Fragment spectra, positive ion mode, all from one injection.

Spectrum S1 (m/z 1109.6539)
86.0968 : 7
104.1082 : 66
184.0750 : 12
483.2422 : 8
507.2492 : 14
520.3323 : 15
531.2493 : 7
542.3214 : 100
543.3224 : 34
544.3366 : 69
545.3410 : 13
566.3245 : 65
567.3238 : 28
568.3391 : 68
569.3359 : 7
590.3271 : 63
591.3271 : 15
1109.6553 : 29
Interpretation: Tentative composition C56H100N2NaO14P2+. This scan alone may not settle the call. Some main peaks are unassigned, so the spectrum may be mixed. Elutes at 386 s.

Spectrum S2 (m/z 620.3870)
135.0016 : 3
184.0736 : 100
185.0777 : 10
233.1186 : 3
283.0085 : 3
290.9417 : 3
339.2922 : 3
340.2877 : 3
393.9554 : 3
415.9791 : 4
455.9911 : 3
475.9966 : 3
477.9915 : 5
502.2570 : 5
520.2712 : 4 (C24H43NO9P+ (loss of C7H16))
539.9615 : 3
540.0091 : 12
558.0083 : 4
Interpretation: Tentative composition C31H59NO9P+. Elutes at 427 s.

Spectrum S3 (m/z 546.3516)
86.0984 : 10
95.0852 : 5 (C7H11+)
146.9820 : 100 (C2H5NaO4P+)
147.9836 : 4
148.9799 : 4
164.9931 : 5 (C2H7NaO5P+)
181.0952 : 2
184.0702 : 6
267.2618 : 4
268.2725 : 3
285.2768 : 6
286.2882 : 4
341.3059 : 49 (C21H41O3+)
342.3035 : 13 (C20H40NO3+)
363.2805 : 3
443.2464 : 3
487.2799 : 19 (C23H45NaO7P+ (loss of C3H9N))
488.2794 : 5 (C22H44NNaO7P+ (loss of C4H10))
Interpretation: Likely the lipid LPC 18:0 (C26H54NO7P, [M+Na]+). Elutes at 428 s.

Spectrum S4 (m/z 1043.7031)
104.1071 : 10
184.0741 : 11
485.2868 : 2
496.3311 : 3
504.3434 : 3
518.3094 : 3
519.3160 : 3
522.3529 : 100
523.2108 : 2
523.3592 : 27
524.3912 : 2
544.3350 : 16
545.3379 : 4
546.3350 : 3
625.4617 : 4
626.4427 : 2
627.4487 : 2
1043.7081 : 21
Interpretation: Composition C52H105N2O14P2+; not identified further. Some main peaks are unassigned, so the spectrum may be mixed. Elutes at 406 s.

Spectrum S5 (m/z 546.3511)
124.9418 : 4
145.0998 : 5
146.9822 : 100 (C2H5NaO4P+)
164.9946 : 9
179.1909 : 4
181.0236 : 4 (C3H11NaO5P+)
184.0744 : 5
207.9977 : 9 (C3H8NNaO6P+)
223.1022 : 5
285.2755 : 6
292.0208 : 5
341.3031 : 99 (C21H41O3+)
342.3045 : 16
363.2716 : 4
459.2534 : 4
487.2816 : 49 (C23H45NaO7P+ (loss of C3H9N))
488.2843 : 11
546.3526 : 26 (precursor)
Interpretation: Likely the lipid LPC 18:0 (C26H54NO7P, [M+Na]+). Elutes at 427 s.

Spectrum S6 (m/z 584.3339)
86.0968 : 4 (C5H12N+)
93.0714 : 3
104.1079 : 23 (C5H14NO+)
105.1126 : 6
125.0066 : 3
155.0865 : 4 (C12H11+)
157.1029 : 3
184.0725 : 100
185.0760 : 10
275.0273 : 4
399.2554 : 7 (C25H35O4+ (loss of C5H16NO4P))
418.8357 : 3
432.9582 : 3
479.2134 : 3
523.2402 : 24
524.2352 : 4
566.2507 : 4
567.3434 : 4
Interpretation: A weak lead: PC 22:5, C30H50NO8P, [M+H]+. This scan alone may not settle the call. Elutes at 335 s.

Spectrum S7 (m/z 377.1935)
85.0307 : 6
135.0801 : 100 (C9H11O+)
136.0839 : 15
164.0795 : 7
170.0580 : 6
186.1025 : 7
209.1205 : 22
224.0598 : 6
Interpretation: [M+H]+ of C21H28O6; best candidate, uncertain: Bisphenol A bis(2,3-dihydroxypropyl) ether, CC(C)(c1ccc(OCC(O)CO)cc1)c1ccc(OCC(O)CO)cc1. Another ion of the same compound would help confirm this. Elutes at 273 s.

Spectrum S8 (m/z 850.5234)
104.1101 : 5
133.0842 : 12
161.0900 : 4
177.1134 : 7
184.0720 : 100
185.0777 : 9
233.1774 : 6
264.0619 : 4
342.2943 : 4
377.2215 : 4
399.2688 : 6
667.4526 : 5
679.3381 : 5
707.0542 : 4
791.4512 : 10 (C43H68O11P+ (loss of C3H9N))
793.4626 : 4 (C43H70O11P+ (loss of C3H7N))
794.4803 : 6
836.5265 : 4
Interpretation: Tentative composition C46H77NO11P+. This scan alone may not settle the call. Elutes at 517 s.

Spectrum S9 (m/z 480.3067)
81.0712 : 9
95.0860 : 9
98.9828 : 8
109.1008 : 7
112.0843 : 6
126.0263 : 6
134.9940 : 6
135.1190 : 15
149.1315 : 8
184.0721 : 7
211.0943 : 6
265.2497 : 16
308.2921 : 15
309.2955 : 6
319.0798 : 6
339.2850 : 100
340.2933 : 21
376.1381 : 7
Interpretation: Composition C23H47NO7P+; not identified further. This scan alone may not settle the call. Elutes at 400 s.

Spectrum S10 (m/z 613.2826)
95.0858 : 6 (C7H11+)
165.0487 : 8 (C8H9N2S+)
184.0727 : 29
190.1312 : 8
202.1043 : 6
227.1511 : 8
239.1492 : 6 (C10H23O6+)
319.2373 : 11 (C19H31N2O2+)
320.2511 : 9
337.2505 : 43
338.2512 : 13
429.2171 : 7 (C18H37O9S+ (loss of C8H12N2OS))
460.2586 : 8
462.2634 : 100
463.2665 : 23
464.2666 : 9
480.2708 : 30
498.2866 : 13
Interpretation: [M+NH4]+ of C26H45NO10S2; a weak lead is 3-Sulfocholyltaurine, CC(CCC(=O)NCCS(=O)(=O)O)C1CCC2C3C(O)CC4CC(OS(=O)(=O)O)CCC4(C)C3CC(O)C12C or something close to it. Likely class: Steroids and steroid derivatives. This scan alone may not settle the call. Elutes at 297 s.
Chance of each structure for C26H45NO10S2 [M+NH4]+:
- 3-Sulfocholyltaurine, CC(CCC(=O)NCCS(=O)(=O)O)C1CCC2C3C(O)CC4CC(OS(=O)(=O)O)CCC4(C)C3CC(O)C12C: 0.22
- CC(CCC(=O)NCCS(=O)(=O)O)C1CCC2C3C(OS(=O)(=O)O)CC4CC(O)CCC4(C)C3CC(O)C12C: 0.11
- not listed: 0.67

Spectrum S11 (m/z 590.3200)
86.0986 : 7
104.1085 : 57
119.0788 : 3
131.0747 : 3
146.9442 : 3
146.9820 : 32 (C2H5NaO4P+)
164.9890 : 4
184.0755 : 4
313.2673 : 3
385.2744 : 9
407.2506 : 7
408.2603 : 3
485.2018 : 3
487.2252 : 3
531.2476 : 100 (C27H41NaO7P+ (loss of C3H9N))
532.2479 : 47
533.2462 : 7
590.3270 : 10 (precursor)
Interpretation: A weak lead: LPC 22:6, C30H50NO7P, [M+Na]+. Elutes at 384 s.

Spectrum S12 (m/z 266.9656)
77.0373 : 4
80.9755 : 4
82.9915 : 7
98.9655 : 4
98.9859 : 57
111.9682 : 6
121.0664 : 7
122.9849 : 38 (C2H4O4P+ (loss of CH5O6P))
123.0549 : 5
140.9959 : 100 (C2H6O5P+ (loss of CH3O5P))
168.9888 : 7 (C3H6O6P+ (loss of H3PO4))
229.9310 : 7
Interpretation: Likely formula C3H8O10P2 ([M+H]+, ion C3H9O10P2+). Elutes at 62 s.
Chance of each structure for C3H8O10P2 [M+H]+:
- 1,3-Bisphosphoglyceric acid, O=C(OP(=O)(O)O)C(O)COP(=O)(O)O: 0.49
- 2,3-Bisphosphoglyceric acid, O=C(O)C(COP(=O)(O)O)OP(=O)(O)O: 0.12
- phosphono 3-hydroxy-2-phosphonooxypropanoate, O=C(OP(=O)(O)O)C(CO)OP(=O)(O)O: 0.08
- O=C(O)C(O)COP(=O)(O)OP(=O)(O)O: 0.04
- not listed: 0.27

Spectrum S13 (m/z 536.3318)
104.1067 : 25 (C5H14NO+)
124.9977 : 12
126.0041 : 4
135.0030 : 8
135.1158 : 5 (C10H15+)
184.0735 : 100
185.0790 : 9
199.1442 : 5
299.2491 : 4
353.2654 : 7
396.0916 : 5
Interpretation: Likely the lipid PC 18:1 (C26H50NO8P, [M+H]+). Elutes at 348 s.

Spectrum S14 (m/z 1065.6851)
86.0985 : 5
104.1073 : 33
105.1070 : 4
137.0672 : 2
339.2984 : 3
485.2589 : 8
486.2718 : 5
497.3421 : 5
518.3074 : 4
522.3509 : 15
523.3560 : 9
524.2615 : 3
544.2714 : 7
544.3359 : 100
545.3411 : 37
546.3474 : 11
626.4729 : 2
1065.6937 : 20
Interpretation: Composition C52H104N2NaO14P2+; not identified further. Some main peaks are unassigned, so the spectrum may be mixed. Elutes at 405 s.

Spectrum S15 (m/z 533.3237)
126.0231 : 100 (C2H8NO3S+)
145.1005 : 14 (C11H13+)
147.1154 : 13
159.1160 : 23 (C12H15+)
161.1309 : 19
185.1328 : 12 (C14H17+)
199.1453 : 34 (C10H19N2O2+)
208.0649 : 24 (C7H14NO4S+)
227.1767 : 17 (C12H23N2O2+)
319.2447 : 21
320.2513 : 13
337.2522 : 65
338.2488 : 17 (C23H32NO+ (loss of C3H17NO6S))
355.2603 : 42 (C19H35N2O4+ (loss of C7H14O3S))
462.2686 : 52 (C26H40NO4S+ (loss of H9NO3))
463.2712 : 15
480.2771 : 46 (C26H42NO5S+ (loss of 2 H2O + NH3))
481.2812 : 14
Interpretation: [M+NH4]+ of C26H45NO7S; best candidate, uncertain: taurohyocholic acid, CC(CCC(=O)NCCS(=O)(=O)O)C1CCC2C3C(O)C(O)C4CC(O)CCC4(C)C3CCC12C. Likely class: Steroids and steroid derivatives. Elutes at 263 s.
Chance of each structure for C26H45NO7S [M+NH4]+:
- taurohyocholic acid, CC(CCC(=O)NCCS(=O)(=O)O)C1CCC2C3C(O)C(O)C4CC(O)CCC4(C)C3CCC12C: 0.66
- CC(CCC(=O)NCCS(=O)(=O)O)C1CCC2C3(O)CCC4CC(O)CCC4(C)C3CC(O)C12C: 0.05
- not listed: 0.29

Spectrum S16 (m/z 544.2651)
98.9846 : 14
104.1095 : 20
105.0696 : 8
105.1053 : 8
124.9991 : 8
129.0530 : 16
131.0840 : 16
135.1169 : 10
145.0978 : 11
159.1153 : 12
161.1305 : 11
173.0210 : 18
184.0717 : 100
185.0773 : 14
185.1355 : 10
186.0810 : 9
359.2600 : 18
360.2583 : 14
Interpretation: Tentative composition C26H43NO9P+. This scan alone may not settle the call. Elutes at 371 s.

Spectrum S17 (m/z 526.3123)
86.1000 : 5
88.0470 : 6
95.0888 : 6
97.1035 : 9
98.9691 : 4
98.9853 : 13 (H4O4P+)
104.1083 : 32 (C5H14NO+)
109.0989 : 4
123.1188 : 6
155.0085 : 10
173.0215 : 10 (C3H10O6P+)
184.0731 : 100
184.8932 : 6
185.0717 : 6
267.2672 : 5 (C18H35O+)
341.3038 : 61 (C21H41O3+ (loss of C3H8NO6P))
342.3019 : 12 (C20H40NO3+ (loss of C4H9O6P))
354.3010 : 7 (C21H40NO3+ (loss of C3H9O6P))
Interpretation: A weak lead: LPS 18:0, C24H48NO9P, [M+H]+. Elutes at 450 s.

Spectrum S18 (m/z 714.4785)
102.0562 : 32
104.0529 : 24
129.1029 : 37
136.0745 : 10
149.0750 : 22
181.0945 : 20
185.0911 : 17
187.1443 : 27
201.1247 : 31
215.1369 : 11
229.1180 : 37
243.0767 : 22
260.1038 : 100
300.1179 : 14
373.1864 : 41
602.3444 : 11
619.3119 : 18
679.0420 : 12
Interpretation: Fragments with one fitting formula: 102.0562 C4H8NO2+. Formula: undetermined. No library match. Elutes at 256 s.

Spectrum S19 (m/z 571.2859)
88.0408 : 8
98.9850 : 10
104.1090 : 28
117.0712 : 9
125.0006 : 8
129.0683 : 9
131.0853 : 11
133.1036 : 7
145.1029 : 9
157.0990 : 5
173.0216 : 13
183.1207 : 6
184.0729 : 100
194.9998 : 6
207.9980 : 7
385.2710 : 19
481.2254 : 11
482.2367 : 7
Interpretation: Fragments with one fitting formula: 131.0853 C10H11+, 117.0712 C9H9+. Formula: undetermined. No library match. Elutes at 394 s.

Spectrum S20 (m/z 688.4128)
104.1092 : 10
146.9840 : 8 (C4H4O4P+)
184.0723 : 100
185.0793 : 16
206.9708 : 4 (C5H4O7P+)
367.9869 : 4
412.3217 : 4
487.2696 : 14 (C21H44O10P+)
488.2589 : 5 (C20H43NO10P+)
505.3511 : 13 (C30H49O6+ (loss of C5H14NO4P))
506.3427 : 5 (C29H49NO4P+ (loss of C6H14O6))
546.3475 : 12 (C32H51O5P+•)
547.3608 : 4
629.3237 : 7
630.3324 : 5
Interpretation: Tentative composition C35H63NO10P+. Elutes at 437 s.

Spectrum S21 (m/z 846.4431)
107.0866 : 4 (C8H11+)
119.0871 : 41
120.0937 : 13 (C9H12+•)
129.0504 : 4
131.0854 : 4 (C10H11+)
133.0377 : 4
133.0655 : 7 (C9H9O+)
135.0808 : 24 (C9H11O+)
147.0655 : 12 (C6H11O4+)
173.0919 : 5
181.1222 : 4 (C11H17O2+)
217.1380 : 5
281.1396 : 26 (C15H21O5+)
282.1466 : 5
415.2107 : 91 (C24H31O6+)
416.2119 : 25
417.2231 : 6 (C31H29O+)
437.1925 : 100 (C33H25O+)
Interpretation: Tentative composition C48H64NO12+. Another ion of the same compound would help confirm this. Elutes at 362 s.

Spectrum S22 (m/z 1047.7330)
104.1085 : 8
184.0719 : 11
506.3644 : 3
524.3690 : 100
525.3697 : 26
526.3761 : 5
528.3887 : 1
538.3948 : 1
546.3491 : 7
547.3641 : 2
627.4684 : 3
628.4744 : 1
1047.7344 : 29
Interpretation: Composition C52H109N2O14P2+; not identified further. Some main peaks are unassigned, so the spectrum may be mixed. Elutes at 433 s.

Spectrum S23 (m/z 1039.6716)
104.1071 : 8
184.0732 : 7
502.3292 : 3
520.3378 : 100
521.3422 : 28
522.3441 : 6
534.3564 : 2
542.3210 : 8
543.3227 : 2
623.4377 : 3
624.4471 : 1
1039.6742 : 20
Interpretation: Tentative composition C52H101N2O14P2+. Some main peaks are unassigned, so the spectrum may be mixed. Elutes at 383 s.

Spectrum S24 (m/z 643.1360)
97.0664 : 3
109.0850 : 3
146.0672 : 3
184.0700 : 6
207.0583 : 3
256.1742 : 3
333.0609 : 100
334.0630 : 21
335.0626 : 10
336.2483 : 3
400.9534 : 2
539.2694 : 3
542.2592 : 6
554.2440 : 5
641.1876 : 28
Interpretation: Tentative composition C24H28N8NaO8S2+. Elutes at 258 s.

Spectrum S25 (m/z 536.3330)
86.0984 : 4
104.1091 : 27
105.1131 : 5
124.0845 : 4
126.0022 : 3
149.0169 : 4
176.0749 : 4
184.0732 : 100
185.0782 : 11
206.0205 : 4 (C6H9NO5P+)
258.1070 : 6
261.2010 : 4
308.0774 : 3
518.2249 : 4
Interpretation: Likely the lipid PC 18:1 (C26H50NO8P, [M+H]+). This scan alone may not settle the call. Elutes at 342 s.

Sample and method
Sample origin: Mus musculus
Mass spectrometer: maXis 4G
This injection: material: blood; treatment: glycocholic acid gavage; extract: methanol-water (7:3)
Study: Bile acids gavage experiment
Accession: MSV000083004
